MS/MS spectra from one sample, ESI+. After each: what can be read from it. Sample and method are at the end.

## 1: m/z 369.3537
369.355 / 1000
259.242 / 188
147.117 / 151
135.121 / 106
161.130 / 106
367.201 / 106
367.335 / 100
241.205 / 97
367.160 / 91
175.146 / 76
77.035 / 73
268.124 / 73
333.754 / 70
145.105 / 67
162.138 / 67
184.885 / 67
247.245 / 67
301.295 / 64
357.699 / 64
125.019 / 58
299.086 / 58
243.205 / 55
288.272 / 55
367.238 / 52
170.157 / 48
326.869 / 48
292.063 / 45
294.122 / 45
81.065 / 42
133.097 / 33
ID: Small ions: 147.117 C11H15+, 133.097 C5H13N2O2+. Elutes at 13.3 min.

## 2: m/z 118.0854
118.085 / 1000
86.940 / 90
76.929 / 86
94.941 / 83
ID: Best ion formula, uncertain: C5H12NO2+. A better scan would help confirm this. Elutes at 13.4 min.

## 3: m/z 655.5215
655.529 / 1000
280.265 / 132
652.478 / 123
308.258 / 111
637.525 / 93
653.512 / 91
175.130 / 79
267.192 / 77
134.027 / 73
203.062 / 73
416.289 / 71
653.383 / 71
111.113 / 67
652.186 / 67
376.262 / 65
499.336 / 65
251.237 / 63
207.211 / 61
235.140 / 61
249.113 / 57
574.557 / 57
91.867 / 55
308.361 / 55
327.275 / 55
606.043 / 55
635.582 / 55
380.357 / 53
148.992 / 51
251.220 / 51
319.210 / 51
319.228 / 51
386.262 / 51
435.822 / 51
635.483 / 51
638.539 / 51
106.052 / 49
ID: Best ion formula, uncertain: C37H71N2O7+. A better scan would help confirm this. Elutes at 13.2 min.

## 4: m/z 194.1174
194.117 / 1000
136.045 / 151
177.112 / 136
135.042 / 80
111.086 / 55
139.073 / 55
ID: Mass differences fit C3H9N to 135.042. Best ion formula, uncertain: C11H16NO2+. Elutes at 13.0 min.

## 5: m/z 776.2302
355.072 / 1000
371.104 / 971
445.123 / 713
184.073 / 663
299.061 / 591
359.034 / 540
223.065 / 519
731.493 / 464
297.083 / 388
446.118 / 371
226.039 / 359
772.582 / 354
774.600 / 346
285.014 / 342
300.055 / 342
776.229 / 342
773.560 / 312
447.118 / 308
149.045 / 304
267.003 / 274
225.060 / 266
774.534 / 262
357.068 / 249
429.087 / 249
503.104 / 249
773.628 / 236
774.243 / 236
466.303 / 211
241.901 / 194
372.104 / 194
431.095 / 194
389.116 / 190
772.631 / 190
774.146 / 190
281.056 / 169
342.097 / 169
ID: Likely siloxane background ion. A better scan would help confirm this. (p = 0.93). Elutes at 12.9 min.

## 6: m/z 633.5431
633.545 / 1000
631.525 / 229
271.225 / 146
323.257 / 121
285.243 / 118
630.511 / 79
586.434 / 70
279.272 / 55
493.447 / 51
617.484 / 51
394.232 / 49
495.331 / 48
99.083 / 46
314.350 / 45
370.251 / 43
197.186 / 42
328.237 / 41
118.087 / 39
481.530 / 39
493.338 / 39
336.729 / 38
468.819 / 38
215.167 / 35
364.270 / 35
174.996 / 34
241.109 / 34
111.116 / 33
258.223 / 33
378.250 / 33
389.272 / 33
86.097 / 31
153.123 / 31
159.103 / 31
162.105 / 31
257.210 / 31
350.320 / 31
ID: Small ions: 118.087 C5H12NO2+, 86.097 C5H12N+. Elutes at 13.0 min.

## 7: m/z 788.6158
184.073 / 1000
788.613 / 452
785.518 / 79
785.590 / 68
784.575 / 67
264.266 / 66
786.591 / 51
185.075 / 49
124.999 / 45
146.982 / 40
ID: Assigned ions: 184.073 C5H15NO4P+, 124.999 C2H6O4P+. Ion C44H87NO8P+, likely [M+H]+ of C44H86NO8P; structure open. Class: Glycerophospholipids. (p = 0.98). Elutes at 13.0 min.

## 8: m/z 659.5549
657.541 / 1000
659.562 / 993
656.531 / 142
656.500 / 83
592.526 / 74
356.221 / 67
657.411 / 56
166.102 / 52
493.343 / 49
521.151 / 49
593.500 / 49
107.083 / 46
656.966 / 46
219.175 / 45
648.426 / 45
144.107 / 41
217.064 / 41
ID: Likely inorganic or metal-containing ion. A better scan would help confirm this. (p = 0.78). Elutes at 13.5 min.

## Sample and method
Sample origin: Mus musculus
MS platform: maXis
Preparation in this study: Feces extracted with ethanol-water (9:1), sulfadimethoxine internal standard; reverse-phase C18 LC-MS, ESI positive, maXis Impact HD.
Genotype: Iga knockout
Time: 11 months
Treatment: normal chow diet
Material: feces
Antibiotics: none
Strain: C57Bl/6
Health: NASH, adenomas, no IgA
Extract: ethanol-water (9:1)
Method: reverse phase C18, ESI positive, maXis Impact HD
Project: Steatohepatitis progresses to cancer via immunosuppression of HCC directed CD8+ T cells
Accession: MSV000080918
